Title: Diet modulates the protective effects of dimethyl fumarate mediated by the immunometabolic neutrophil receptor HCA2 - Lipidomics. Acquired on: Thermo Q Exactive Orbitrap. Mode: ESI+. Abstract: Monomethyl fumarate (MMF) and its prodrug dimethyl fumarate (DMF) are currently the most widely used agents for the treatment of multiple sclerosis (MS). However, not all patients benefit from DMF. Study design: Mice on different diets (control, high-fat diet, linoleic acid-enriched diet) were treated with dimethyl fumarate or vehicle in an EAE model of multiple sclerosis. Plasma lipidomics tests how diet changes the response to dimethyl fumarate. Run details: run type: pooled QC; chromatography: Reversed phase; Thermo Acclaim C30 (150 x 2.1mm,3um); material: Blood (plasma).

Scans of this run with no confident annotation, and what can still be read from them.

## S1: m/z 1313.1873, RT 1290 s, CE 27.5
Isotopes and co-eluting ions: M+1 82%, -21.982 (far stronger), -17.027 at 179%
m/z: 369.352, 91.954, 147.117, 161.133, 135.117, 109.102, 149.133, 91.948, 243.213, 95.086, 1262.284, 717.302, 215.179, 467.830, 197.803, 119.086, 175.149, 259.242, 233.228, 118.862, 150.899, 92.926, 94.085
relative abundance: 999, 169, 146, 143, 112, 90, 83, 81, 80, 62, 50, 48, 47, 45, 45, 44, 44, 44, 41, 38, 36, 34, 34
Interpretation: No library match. No formula scored well. Small ions: 161.133 C12H17+, 149.133 C11H17+, 147.117 C11H15+, 135.117 C10H15+, 109.102 C8H13+, 95.086 C7H11+.

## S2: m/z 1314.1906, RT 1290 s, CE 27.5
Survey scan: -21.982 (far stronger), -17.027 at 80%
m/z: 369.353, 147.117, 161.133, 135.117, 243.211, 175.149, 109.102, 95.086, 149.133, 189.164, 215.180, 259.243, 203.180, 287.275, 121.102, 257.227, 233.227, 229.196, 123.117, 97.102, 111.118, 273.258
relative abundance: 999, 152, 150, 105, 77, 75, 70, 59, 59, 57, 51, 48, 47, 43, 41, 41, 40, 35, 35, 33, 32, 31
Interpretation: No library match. No formula scored well. Small ions: 161.133 C12H17+, 149.133 C11H17+, 147.117 C11H15+, 135.117 C10H15+, 109.102 C8H13+, 95.086 C7H11+.

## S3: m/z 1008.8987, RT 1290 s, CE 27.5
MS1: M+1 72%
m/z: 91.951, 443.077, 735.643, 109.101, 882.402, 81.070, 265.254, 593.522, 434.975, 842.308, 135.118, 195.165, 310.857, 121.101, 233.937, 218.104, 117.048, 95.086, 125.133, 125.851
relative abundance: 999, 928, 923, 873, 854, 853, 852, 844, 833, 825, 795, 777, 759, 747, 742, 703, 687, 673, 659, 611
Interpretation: Ion formula probably C65H118NO6+.

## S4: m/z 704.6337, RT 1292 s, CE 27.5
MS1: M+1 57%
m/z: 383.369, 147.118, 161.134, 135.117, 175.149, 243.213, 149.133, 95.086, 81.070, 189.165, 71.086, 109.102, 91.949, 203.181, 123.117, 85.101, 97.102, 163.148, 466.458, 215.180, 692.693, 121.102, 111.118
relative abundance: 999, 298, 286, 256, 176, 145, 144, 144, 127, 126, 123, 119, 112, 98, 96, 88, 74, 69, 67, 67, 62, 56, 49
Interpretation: C48H82NO2+; most likely C48H78O2 as [M+NH4]+. No structure assigned. Class: Steroids and steroid derivatives.
Candidates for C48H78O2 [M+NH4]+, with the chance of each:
- CCCCCC=CCC=CCC=CCCCCCCC(=O)OC1CCC2(C)C(=CCC3C2CCC2(C)C(C(C)C=CC(C)C(C)C)CCC32)C1: 0.11
- CCC=CCC=CCC=CCC=CCCCCCC(=O)OC1CCC2(C)C(=CCC3C2CCC2(C)C(C(C)CCC(CC)C(C)C)CCC32)C1: 0.04
- none of these: 0.85
Assigned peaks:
- 71.086: C5H11+
- 81.070: C6H9+
- 85.101: C6H13+
- 95.086: C7H11+
- 97.102: C7H13+
- 109.102: C8H13+
- 111.118: C8H15+
- 121.102: C9H13+
- 123.117: C9H15+
- 135.117: C10H15+
- 147.118: C11H15+
- 149.133: C11H17+
- 161.134: C12H17+
- 163.148: C12H19+
- 175.149: C13H19+
- 189.165: C14H21+
- 203.181: C15H23+
- 215.180: C16H23+
- 243.213: C18H27+
- 383.369: C28H47+

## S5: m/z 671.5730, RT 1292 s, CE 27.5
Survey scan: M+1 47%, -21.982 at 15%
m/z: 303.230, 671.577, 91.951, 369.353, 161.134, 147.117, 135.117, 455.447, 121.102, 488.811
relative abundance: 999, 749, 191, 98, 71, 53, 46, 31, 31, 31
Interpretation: A weak lead: CE 18:2, C45H76O2, [M+Na]+.
Assigned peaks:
- 135.117: C10H15+
- 147.117: C11H15+
- 161.134: C12H17+
- 303.230: C18H32NaO2+
- 671.577: precursor

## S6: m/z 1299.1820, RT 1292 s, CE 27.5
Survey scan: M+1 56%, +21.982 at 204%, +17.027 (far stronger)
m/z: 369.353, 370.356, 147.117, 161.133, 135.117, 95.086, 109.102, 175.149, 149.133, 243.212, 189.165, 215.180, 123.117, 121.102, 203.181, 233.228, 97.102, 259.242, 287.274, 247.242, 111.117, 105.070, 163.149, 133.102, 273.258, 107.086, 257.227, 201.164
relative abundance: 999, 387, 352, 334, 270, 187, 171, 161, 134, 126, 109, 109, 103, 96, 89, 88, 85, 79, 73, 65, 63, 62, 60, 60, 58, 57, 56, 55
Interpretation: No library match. No formula scored well. Small ions: 163.149 C12H19+, 161.133 C12H17+, 149.133 C11H17+, 147.117 C11H15+, 135.117 C10H15+, 133.102 C10H13+, 123.117 C9H15+, 121.102 C9H13+, 111.117 C8H15+, 109.102 C8H13+, 107.086 C8H11+, 105.070 C8H9+, 97.102 C7H13+, 95.086 C7H11+.

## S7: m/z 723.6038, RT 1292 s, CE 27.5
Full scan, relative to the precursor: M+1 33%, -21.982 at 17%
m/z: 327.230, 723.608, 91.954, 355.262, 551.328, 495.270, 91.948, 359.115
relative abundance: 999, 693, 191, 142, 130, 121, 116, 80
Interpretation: Likely SE 29:1/20:4, CCC=CCC=CCC=CCC=CCCCCCCC(=O)OC1CCC2(C)C(=CCC3C2CCC2(C)C(C(C)CCC(CC)C(C)C)CCC32)C1 or a close isomer (C49H80O2, [M+Na]+).
Candidates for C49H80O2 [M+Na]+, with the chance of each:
- SE 29:1/20:4, CCC=CCC=CCC=CCC=CCCCCCCC(=O)OC1CCC2(C)C(=CCC3C2CCC2(C)C(C(C)CCC(CC)C(C)C)CCC32)C1: 0.72
- none of these: 0.28
Assigned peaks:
- 327.230: C20H32NaO2+
- 723.608: precursor

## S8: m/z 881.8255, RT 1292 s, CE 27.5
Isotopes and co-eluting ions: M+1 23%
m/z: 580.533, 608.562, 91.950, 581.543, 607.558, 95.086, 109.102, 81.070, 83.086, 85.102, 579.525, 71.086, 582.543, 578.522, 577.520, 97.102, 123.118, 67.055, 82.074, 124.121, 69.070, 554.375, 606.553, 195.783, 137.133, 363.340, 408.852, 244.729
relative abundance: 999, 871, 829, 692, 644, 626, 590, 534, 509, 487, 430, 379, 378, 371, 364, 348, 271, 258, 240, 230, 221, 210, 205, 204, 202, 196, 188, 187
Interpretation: Ion formula probably C54H109N2O6+. Another ion of the same compound would help confirm this.
Assigned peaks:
- 67.055: C5H7+
- 69.070: C5H9+
- 71.086: C5H11+
- 81.070: C6H9+
- 83.086: C6H11+
- 85.102: C6H13+
- 95.086: C7H11+
- 97.102: C7H13+
- 109.102: C8H13+
- 137.133: C10H17+
- 363.340: C23H43N2O+
- 577.520: C32H69N2O6+
- 580.533: C36H70NO4+
- 608.562: C38H74NO4+

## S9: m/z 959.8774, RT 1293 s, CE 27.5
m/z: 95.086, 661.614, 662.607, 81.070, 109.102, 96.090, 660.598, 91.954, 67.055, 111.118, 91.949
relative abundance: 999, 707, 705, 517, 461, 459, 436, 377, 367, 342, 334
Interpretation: [M+NH4]+ of C60H111NO6; a weak lead is CCCCCCCCC=CCCCCCCCC(=O)OCCN(CCOC(=O)CCCCCCCC=CCCCCCCCC)CCOC(=O)CCCCCCCC=CCCCCCCCC or something close to it. A better scan would help confirm this.
Candidates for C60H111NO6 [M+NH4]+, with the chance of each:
- CCCCCCCCC=CCCCCCCCC(=O)OCCN(CCOC(=O)CCCCCCCC=CCCCCCCCC)CCOC(=O)CCCCCCCC=CCCCCCCCC: 0.53
- none of these: 0.47
Assigned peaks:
- 67.055: C5H7+
- 81.070: C6H9+
- 95.086: C7H11+
- 109.102: C8H13+
- 111.118: C8H15+
- 660.598: C42H78NO4+
- 662.607: C42H80NO4+

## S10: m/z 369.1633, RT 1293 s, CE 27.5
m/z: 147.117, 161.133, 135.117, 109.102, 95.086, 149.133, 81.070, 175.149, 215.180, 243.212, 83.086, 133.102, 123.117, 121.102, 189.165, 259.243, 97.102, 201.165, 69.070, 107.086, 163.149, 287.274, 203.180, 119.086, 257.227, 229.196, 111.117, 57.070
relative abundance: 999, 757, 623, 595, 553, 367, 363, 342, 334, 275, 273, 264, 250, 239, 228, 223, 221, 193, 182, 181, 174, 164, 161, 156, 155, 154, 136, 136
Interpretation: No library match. Ranked ion formulas (unconfirmed): C29H21+ (87% of fragment height); C21H25N2O2S+ (92% of fragment height). Small ions: 163.149 C12H19+, 161.133 C12H17+, 149.133 C11H17+, 147.117 C11H15+, 135.117 C10H15+, 133.102 C10H13+, 123.117 C9H15+, 121.102 C9H13+, 119.086 C9H11+, 111.117 C8H15+, 109.102 C8H13+, 107.086 C8H11+, 97.102 C7H13+, 95.086 C7H11+, 83.086 C6H11+, 81.070 C6H9+, 69.070 C5H9+, 57.070 C4H9+. The spectrum may be mixed.

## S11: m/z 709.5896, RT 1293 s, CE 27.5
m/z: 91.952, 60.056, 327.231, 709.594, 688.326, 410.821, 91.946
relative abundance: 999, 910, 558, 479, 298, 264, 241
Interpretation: Composition C48H78NaO2+; not identified further. Another ion of the same compound would help confirm this.

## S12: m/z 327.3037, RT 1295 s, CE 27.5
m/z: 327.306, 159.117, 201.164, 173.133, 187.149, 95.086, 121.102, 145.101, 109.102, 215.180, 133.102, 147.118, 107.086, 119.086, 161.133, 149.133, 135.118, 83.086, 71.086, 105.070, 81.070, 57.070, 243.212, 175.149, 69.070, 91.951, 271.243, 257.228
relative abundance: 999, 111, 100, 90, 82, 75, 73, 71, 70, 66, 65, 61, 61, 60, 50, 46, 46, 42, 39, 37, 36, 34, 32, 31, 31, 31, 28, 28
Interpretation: Ion formula probably C24H39+.
Assigned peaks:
- 57.070: C4H9+
- 69.070: C5H9+
- 71.086: C5H11+
- 81.070: C6H9+
- 83.086: C6H11+
- 95.086: C7H11+
- 105.070: C8H9+
- 107.086: C8H11+
- 109.102: C8H13+
- 119.086: C9H11+
- 121.102: C9H13+
- 133.102: C10H13+
- 135.118: C10H15+
- 145.101: C11H13+
- 147.118: C11H15+
- 149.133: C11H17+
- 159.117: C12H15+
- 161.133: C12H17+
- 173.133: C13H17+
- 175.149: C13H19+
- 187.149: C14H19+
- 201.164: C15H21+
- 215.180: C16H23+
- 243.212: C18H27+ (C6H12 lost)
- 257.228: C19H29+ (C5H10 lost)
- 271.243: C20H31+ (C4H8 lost)
- 327.306: precursor

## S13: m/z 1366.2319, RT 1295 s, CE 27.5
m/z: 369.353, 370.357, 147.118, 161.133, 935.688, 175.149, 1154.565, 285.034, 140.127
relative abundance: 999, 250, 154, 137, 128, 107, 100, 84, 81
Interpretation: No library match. No formula scored well. Small ions: 161.133 C12H17+, 147.118 C11H15+.

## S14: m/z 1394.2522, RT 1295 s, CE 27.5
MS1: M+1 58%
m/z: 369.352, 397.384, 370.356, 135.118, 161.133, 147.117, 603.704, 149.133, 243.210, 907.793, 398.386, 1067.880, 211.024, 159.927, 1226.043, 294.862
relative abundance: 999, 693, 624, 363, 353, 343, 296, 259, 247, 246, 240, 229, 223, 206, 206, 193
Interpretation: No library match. No formula scored well. Small ions: 161.133 C12H17+, 149.133 C11H17+, 147.117 C11H15+, 135.118 C10H15+.

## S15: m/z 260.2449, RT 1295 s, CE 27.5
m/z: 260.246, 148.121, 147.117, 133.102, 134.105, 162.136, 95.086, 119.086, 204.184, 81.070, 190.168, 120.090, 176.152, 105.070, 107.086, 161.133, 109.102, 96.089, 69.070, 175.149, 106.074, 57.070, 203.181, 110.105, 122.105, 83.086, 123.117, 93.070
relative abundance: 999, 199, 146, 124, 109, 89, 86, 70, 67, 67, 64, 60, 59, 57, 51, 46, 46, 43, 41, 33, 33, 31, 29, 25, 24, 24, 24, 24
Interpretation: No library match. No formula scored well. Losses from the precursor: C4H8 to 204.184. Small ions: 57.070 C4H9+.

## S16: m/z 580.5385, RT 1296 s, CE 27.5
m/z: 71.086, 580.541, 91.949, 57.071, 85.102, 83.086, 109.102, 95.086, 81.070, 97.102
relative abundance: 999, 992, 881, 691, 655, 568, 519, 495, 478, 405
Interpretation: Ion formula probably C37H71O4+.

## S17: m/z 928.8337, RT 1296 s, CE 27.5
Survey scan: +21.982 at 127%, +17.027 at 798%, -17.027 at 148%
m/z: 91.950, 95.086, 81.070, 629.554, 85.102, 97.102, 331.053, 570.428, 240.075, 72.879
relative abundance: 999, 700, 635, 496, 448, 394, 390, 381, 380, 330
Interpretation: Ion formula probably C59H110NO6+. Class: Glycerolipids.
Assigned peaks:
- 81.070: C6H9+
- 85.102: C6H13+
- 95.086: C7H11+
- 97.102: C7H13+
- 629.554: C41H73O4+

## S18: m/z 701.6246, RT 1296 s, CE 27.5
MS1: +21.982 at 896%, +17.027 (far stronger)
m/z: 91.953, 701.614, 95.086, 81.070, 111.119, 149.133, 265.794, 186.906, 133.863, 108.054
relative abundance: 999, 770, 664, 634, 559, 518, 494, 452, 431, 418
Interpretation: Ion formula probably C49H81O2+. Another ion of the same compound would help confirm this. Much of the strong signal is not assigned to this ion.

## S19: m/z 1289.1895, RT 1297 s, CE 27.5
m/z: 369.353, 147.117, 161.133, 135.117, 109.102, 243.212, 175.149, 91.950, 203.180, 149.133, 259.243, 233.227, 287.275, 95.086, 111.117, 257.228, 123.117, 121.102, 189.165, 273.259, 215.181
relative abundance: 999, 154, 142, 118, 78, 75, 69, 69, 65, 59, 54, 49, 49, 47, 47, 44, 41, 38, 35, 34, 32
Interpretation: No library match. No formula scored well. Small ions: 161.133 C12H17+, 149.133 C11H17+, 147.117 C11H15+, 135.117 C10H15+, 109.102 C8H13+.
